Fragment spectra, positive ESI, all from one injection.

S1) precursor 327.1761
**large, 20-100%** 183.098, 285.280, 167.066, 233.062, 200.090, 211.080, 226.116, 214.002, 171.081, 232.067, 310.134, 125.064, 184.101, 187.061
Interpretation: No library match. No formula scored well. RT = 74 s

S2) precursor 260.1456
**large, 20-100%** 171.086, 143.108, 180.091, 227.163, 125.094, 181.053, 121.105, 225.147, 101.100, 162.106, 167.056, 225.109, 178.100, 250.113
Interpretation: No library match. No formula scored well. Low-mass fragments fit 143.108 C8H15O2+. RT = 113 s

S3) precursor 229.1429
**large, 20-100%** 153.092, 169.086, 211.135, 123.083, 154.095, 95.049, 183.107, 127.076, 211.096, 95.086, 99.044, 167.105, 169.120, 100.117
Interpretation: Composition C12H21O4+; not identified further. A better scan would help confirm this. Much of the strong signal is not assigned to this ion. RT = 132 s

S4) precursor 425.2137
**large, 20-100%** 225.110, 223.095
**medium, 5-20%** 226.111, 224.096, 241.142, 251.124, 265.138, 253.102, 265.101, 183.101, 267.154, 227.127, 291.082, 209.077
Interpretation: Tentative composition C20H34NaO8+. A better scan would help confirm this. RT = 133 s.
Peak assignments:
- 183.101: C10H15O3+
- 223.095: C10H16NaO4+
- 225.110: C10H18NaO4+
- 227.127: C12H19O4+
- 241.142: C11H22NaO4+
- 251.124: C12H20NaO4+

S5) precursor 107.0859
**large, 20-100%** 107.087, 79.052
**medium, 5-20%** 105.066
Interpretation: Composition C8H11+; not identified further. May be an in-source fragment. RT = 155 s

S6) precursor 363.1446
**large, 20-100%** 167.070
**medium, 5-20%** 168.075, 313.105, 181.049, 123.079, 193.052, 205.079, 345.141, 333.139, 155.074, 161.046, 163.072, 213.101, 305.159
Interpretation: C19H23O7+; most likely C19H22O7 as [M+H]+. No structure assigned. RT = 168 s.
Peak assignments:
- 167.070: C9H11O3+
- 181.049: C9H9O4+
- 313.105: C18H17O5+

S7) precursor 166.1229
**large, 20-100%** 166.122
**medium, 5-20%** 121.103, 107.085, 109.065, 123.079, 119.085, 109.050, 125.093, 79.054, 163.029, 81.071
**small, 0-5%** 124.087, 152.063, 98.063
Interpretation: Composition C10H16NO+; not identified further. RT = 182 s

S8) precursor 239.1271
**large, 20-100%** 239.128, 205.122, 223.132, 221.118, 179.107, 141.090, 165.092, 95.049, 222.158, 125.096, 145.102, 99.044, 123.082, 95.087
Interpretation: Composition C13H19O4+; not identified further. A better scan would help confirm this. RT = 183 s

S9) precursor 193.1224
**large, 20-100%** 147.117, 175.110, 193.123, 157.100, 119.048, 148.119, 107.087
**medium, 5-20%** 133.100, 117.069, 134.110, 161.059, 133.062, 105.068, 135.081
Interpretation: C12H17O2+; most likely C12H16O2 as [M+H]+. No structure assigned. RT = 185 s

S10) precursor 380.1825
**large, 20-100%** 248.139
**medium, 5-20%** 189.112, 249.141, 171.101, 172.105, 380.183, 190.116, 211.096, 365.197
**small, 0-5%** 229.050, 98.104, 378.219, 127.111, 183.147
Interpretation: [M+H]+ of C18H25N3O6; best candidate, uncertain: CCCCCC(=O)Cc1cnc2ccn(C3OC(CO)C(O)C3O)c(=O)n12. A better scan would help confirm this. RT = 210 s.
Peak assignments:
- 171.101: C9H15O3+
- 189.112: C9H17O4+
- 211.096: C11H15O4+
- 248.139: C13H18N3O2+
- 380.183: C18H26N3O6+ precursor
Possible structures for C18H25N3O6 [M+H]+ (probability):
- CCCCCC(=O)Cc1cnc2ccn(C3OC(CO)C(O)C3O)c(=O)n12 55%
- other 45%

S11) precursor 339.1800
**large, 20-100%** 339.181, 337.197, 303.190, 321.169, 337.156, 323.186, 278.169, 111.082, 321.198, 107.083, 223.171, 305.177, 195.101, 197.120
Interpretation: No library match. No formula scored well. Precursor loses H2O to 321.169. RT = 221 s

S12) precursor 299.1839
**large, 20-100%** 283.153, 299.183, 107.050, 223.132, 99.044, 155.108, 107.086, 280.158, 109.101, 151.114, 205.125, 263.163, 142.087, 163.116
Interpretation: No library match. No formula scored well. Precursor loses 2 H2O to 263.163. Low-mass fragments fit 109.101 C8H13+, 107.086 C8H11+, 107.050 C7H7O+, 99.044 C5H7O2+. RT = 224 s

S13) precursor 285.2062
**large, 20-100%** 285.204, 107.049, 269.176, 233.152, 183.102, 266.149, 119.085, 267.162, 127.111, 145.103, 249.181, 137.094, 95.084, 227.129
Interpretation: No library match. No formula scored well. RT = 232 s

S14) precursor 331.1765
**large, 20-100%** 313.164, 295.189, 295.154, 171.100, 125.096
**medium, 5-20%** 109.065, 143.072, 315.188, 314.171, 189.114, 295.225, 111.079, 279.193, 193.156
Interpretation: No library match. No formula scored well. Precursor loses H2O to 313.164, 2 H2O to 295.154. RT = 238 s

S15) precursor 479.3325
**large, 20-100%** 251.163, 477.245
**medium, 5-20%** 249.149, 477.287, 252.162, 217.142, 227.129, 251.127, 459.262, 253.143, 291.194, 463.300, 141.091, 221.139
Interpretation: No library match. Tentative formulas, best first: C23H47N2O8+ 0.34. RT = 256 s

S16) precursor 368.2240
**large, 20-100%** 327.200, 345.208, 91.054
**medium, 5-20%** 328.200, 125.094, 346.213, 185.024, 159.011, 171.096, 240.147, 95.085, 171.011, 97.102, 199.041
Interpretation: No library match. No formula scored well. Low-mass fragments fit 97.102 C7H13+, 95.085 C7H11+, 91.054 C7H7+. RT = 350 s

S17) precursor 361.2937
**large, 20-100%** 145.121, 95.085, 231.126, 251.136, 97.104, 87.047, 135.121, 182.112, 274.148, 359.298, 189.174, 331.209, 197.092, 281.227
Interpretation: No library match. No formula scored well. Low-mass fragments fit 95.085 C7H11+. RT = 363 s

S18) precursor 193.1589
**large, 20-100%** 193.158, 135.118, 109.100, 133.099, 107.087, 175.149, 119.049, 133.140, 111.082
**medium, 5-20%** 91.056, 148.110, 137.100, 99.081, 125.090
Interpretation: Composition C13H21O+; not identified further. RT = 365 s

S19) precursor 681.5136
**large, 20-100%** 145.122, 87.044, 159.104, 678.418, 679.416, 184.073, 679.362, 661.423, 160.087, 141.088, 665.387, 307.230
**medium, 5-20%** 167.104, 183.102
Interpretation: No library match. No formula scored well. Low-mass fragments fit 87.044 C4H7O2+. RT = 367 s

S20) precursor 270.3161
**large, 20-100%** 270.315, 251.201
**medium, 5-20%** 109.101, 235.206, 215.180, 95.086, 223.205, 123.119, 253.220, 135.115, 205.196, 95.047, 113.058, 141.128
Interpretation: Tentative composition C18H40N+. RT = 386 s

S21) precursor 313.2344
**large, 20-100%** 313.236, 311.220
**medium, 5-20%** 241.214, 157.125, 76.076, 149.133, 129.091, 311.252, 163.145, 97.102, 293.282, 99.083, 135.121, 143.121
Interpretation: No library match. No formula scored well. Low-mass fragments fit 76.076 C3H10NO+. RT = 437 s

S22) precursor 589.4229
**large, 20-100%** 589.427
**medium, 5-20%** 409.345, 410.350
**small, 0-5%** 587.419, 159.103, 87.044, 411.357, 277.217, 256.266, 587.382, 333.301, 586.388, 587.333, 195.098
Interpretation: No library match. Tentative formulas, best first: C34H57N2O6+ 0.09. Low-mass fragments fit 87.044 C4H7O2+. RT = 445 s

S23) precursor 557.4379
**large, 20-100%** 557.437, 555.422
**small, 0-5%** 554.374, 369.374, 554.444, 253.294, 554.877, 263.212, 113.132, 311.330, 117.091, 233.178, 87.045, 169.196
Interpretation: Tentative composition C30H62NaO7+. This ion alone may not settle the call. RT = 539 s

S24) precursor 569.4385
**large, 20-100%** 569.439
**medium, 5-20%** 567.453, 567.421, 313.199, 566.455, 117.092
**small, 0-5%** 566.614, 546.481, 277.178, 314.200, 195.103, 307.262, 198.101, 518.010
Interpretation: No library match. No formula scored well. RT = 550 s

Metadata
Listed for the study as a whole: Homo sapiens, environmental samples
Instrument: maXis
Preparation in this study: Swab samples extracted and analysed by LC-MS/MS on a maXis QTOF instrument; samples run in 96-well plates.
Material: house floor surface
Dataset: Amazon skin and environmental samples
MassIVE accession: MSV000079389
